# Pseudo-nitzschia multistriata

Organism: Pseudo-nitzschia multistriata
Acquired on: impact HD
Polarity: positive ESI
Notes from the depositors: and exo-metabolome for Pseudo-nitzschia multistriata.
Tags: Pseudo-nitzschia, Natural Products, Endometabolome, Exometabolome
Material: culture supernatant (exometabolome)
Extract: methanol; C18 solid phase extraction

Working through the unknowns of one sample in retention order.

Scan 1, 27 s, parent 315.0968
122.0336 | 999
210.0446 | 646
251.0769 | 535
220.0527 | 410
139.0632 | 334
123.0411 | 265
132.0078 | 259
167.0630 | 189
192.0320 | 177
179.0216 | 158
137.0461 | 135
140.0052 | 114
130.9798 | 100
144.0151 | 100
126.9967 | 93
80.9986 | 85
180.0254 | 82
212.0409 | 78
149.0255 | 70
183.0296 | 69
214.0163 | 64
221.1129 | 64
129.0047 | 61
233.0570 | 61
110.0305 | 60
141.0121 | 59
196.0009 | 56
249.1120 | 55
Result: Losses from the precursor: C6H8O6 to 139.0632. Fragments with one fitting formula: 137.0461 C5H5N4O+.

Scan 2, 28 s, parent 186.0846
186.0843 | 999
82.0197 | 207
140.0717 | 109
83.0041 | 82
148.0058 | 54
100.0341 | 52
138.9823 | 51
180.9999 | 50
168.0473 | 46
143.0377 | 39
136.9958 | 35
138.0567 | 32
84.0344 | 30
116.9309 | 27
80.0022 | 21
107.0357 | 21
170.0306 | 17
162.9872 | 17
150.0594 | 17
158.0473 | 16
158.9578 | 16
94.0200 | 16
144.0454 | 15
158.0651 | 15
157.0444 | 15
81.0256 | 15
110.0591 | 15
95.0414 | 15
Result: Not annotated.

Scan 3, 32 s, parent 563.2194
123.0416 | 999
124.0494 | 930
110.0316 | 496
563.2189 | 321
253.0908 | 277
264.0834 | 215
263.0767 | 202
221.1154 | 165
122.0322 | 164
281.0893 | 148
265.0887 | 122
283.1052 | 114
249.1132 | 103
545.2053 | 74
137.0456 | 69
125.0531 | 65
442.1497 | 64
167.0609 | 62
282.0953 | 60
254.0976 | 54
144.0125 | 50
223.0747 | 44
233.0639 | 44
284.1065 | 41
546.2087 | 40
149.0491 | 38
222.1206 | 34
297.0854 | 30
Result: Fragments with one fitting formula: 167.0609 C11H7N2+, 137.0456 C5H5N4O+.

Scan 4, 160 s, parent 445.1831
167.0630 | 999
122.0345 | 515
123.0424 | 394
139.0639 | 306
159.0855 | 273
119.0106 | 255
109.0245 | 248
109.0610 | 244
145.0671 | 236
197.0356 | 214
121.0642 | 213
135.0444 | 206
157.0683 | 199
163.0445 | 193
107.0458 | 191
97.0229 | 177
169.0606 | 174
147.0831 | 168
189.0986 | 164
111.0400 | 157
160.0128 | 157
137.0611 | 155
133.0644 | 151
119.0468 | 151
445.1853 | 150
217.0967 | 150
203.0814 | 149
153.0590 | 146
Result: Fragments with one fitting formula: 169.0606 C7H9N2O3+, 133.0644 C9H9O+, 122.0345 C5H4N3O+.

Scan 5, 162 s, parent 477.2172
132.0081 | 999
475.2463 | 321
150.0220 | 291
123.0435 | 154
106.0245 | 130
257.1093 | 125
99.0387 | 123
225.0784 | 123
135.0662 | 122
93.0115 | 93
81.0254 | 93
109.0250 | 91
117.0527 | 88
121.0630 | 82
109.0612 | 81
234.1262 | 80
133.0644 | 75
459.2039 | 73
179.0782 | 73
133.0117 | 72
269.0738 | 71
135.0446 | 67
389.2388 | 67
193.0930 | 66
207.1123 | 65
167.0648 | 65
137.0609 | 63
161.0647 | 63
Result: Fragments with one fitting formula: 135.0662 C6H7N4+, 133.0644 C9H9O+.

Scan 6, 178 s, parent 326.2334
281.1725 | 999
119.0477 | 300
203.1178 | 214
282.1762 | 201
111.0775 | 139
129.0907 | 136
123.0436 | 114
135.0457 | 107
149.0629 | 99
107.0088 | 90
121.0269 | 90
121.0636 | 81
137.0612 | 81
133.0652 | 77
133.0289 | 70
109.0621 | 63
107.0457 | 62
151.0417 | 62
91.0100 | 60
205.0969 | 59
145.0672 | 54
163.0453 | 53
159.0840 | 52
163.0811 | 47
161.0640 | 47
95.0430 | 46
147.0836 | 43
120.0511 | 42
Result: Fragments with one fitting formula: 129.0907 C7H13O2+.

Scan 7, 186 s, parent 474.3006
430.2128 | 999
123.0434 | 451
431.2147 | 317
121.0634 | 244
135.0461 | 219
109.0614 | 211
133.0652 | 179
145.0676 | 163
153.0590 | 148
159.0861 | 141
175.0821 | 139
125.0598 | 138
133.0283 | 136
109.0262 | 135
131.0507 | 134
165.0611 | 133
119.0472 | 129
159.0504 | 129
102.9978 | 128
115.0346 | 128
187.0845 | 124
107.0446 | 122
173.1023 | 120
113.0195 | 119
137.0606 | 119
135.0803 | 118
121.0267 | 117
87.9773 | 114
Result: Fragments with one fitting formula: 135.0803 C9H11O+, 125.0598 C7H9O2+.

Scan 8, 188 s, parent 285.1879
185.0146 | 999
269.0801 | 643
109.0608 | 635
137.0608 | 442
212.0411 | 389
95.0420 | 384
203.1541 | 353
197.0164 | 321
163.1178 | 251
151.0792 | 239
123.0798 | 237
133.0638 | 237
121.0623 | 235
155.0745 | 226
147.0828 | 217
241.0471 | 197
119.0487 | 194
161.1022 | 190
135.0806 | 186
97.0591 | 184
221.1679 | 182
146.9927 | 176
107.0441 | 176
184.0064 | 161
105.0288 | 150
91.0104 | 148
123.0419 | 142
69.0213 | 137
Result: Not annotated.

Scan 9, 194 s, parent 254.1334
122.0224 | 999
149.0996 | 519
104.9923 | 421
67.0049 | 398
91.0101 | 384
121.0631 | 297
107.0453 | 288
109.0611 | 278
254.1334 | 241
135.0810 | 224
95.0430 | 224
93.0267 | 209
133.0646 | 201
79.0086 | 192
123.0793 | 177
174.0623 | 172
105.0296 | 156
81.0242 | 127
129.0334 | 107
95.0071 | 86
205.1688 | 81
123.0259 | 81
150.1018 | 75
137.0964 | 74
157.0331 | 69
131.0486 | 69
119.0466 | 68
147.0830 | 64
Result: Fragments with one fitting formula: 137.0964 C9H13O+, 135.0810 C9H11O+.

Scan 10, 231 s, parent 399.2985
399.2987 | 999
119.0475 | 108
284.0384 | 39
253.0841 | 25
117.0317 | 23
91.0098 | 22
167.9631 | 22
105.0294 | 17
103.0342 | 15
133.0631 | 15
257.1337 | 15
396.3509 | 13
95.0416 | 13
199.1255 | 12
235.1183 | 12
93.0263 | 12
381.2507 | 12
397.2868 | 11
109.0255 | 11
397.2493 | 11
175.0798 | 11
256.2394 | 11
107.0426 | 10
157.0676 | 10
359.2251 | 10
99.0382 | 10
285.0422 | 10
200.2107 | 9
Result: Not annotated.

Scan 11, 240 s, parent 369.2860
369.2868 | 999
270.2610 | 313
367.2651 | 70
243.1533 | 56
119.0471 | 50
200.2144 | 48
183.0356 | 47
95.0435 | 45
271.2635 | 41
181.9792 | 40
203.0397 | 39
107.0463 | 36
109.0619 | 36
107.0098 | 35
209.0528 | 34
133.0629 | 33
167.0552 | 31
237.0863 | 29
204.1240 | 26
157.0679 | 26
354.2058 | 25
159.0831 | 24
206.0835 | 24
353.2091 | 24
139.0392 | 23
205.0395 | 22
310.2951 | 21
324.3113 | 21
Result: Fragments with one fitting formula: 139.0392 C7H7O3+.

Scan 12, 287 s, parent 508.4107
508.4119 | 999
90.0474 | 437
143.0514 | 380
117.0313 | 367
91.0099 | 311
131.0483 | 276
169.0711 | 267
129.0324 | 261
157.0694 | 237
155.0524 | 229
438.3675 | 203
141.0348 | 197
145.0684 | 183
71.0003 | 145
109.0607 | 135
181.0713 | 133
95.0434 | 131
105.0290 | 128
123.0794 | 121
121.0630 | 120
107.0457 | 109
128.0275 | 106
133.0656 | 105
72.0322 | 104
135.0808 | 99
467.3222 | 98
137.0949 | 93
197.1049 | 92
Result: Fragments with one fitting formula: 135.0808 C9H11O+.

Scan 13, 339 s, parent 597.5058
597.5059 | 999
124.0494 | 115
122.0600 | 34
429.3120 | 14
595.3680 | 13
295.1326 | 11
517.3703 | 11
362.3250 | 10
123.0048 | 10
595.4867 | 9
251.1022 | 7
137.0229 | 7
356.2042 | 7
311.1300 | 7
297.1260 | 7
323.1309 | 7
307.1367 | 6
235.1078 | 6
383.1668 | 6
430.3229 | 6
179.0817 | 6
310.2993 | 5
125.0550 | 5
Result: Fragments with one fitting formula: 137.0229 C7H5O3+, 122.0600 C7H8NO+.

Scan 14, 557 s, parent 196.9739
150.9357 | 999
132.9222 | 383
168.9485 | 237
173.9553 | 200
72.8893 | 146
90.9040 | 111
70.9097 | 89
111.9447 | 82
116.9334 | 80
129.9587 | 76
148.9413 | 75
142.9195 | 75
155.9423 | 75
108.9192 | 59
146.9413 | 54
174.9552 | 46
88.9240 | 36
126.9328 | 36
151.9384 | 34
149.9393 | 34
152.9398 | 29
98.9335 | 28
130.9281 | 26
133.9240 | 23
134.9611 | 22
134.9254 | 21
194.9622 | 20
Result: Likely inorganic or metal-containing ion. (p = 0.80)
